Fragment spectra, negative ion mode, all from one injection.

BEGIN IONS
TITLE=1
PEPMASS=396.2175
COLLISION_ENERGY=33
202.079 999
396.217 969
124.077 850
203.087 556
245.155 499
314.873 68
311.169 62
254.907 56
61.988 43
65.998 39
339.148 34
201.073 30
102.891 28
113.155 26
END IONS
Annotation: Tentative formulas, best first: C24H30NO4-, score 0.85. Top candidate: [M-H]- of C24H31NO4. If C24H30NO4-: fragments: 245.155 C16H21O2-, 124.077 C7H10NO-. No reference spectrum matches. It comes off at 13.7 min.

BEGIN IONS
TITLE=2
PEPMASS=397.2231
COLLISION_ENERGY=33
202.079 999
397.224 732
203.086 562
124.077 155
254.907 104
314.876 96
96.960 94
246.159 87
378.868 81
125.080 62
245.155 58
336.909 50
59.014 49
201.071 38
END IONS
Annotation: Tentative formulas, best first: C21H33O7-, score 0.68. If C21H33O7-: assigned ions: 245.155 C16H21O2-, 59.014 C2H3O2-. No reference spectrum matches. It comes off at 14.6 min.

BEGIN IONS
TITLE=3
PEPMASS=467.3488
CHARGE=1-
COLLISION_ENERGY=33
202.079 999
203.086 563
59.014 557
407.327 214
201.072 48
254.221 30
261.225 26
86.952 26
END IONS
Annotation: Precursor loses C2H4O2 to 407.327. Low-mass fragments fit 59.014 C2H3O2-. No formula scored well. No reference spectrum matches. It comes off at 12.8 min.

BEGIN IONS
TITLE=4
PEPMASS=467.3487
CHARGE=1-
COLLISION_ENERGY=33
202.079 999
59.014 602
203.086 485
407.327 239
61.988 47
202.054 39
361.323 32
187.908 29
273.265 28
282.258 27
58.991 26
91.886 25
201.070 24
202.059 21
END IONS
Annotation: Precursor loses C2H4O2 to 407.327. Low-mass fragments fit 59.014 C2H3O2-. No formula scored well. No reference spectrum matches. It comes off at 14.8 min.

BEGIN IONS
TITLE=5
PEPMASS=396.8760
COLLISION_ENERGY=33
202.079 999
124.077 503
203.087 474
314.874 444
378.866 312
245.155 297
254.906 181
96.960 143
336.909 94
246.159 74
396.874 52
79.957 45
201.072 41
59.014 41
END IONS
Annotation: Precursor loses H2O to 378.866. Low-mass fragments fit 124.077 C7H10NO-. No formula scored well. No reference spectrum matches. The spectrum may be mixed. It comes off at 13.1 min.

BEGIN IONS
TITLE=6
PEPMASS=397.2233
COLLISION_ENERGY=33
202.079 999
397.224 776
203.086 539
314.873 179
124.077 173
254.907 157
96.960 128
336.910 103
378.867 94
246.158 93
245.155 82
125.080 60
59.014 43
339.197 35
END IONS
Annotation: Low-mass fragments fit 124.077 C7H10NO-. Tentative formulas, best first: C21H33O7-, score 0.46. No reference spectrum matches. It comes off at 14.0 min.

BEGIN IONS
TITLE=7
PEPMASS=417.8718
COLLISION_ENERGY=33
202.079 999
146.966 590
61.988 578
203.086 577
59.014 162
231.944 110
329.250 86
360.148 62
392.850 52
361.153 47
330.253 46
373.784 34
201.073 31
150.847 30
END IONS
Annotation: Probably not a sample metabolite as such: salt cluster ion, N5O15Na3K-. (p = 0.72). It comes off at 12.6 min.

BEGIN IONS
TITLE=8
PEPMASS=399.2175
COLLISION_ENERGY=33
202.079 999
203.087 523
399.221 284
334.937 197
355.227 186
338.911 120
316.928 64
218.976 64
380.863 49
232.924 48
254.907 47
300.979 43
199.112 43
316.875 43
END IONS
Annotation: Tentative formulas, best first: C24H31O5-, score 0.57. Top candidate: [M-H]- of C24H32O5. If C24H31O5-: assigned ions: 355.227 C23H31O3-, 199.112 C14H15O-. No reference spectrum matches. The spectrum may be mixed. It comes off at 12.9 min.

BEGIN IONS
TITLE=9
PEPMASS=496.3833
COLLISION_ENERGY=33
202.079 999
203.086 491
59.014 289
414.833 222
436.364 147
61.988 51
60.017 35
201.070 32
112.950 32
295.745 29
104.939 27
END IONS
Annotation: Low-mass fragments fit 59.014 C2H3O2-. Tentative formulas, best first: C29H54NO3S-, score 0.64. Top candidate: [M-H]- of C29H55NO3S. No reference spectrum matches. The spectrum may be mixed. It comes off at 13.2 min.

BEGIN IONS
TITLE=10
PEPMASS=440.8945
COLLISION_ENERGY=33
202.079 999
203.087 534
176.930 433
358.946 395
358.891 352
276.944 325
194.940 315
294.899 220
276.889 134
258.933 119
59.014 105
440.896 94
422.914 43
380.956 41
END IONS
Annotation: Reads as inorganic or metal-containing ion. (p = 0.80) The spectrum may be mixed. It comes off at 13.2 min.

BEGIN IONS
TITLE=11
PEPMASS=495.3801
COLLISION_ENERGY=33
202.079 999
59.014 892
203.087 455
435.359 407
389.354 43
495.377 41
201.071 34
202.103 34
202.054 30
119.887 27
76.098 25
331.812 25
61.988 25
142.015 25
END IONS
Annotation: Precursor loses C2H4O2 to 435.359. Low-mass fragments fit 59.014 C2H3O2-. No formula scored well. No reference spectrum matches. It comes off at 14.1 min.

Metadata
MS platform: Thermo Orbitrap Exploris 120
Study design: Tests whether loss of TIGAR in intestinal epithelium changes glycolysis and pentose phosphate pathway metabolites in mouse colon. Colon tissue from floxed control and epithelium-specific TIGAR knockout mice was compared with and without DSS-induced colitis, 3 mice per group.
Run type: pooled QC
Run details: material: Colon; chromatography: HILIC; ACQUITY UPLC BEH Amide (150 x 2.1 mm, 1.7 μm)
Title: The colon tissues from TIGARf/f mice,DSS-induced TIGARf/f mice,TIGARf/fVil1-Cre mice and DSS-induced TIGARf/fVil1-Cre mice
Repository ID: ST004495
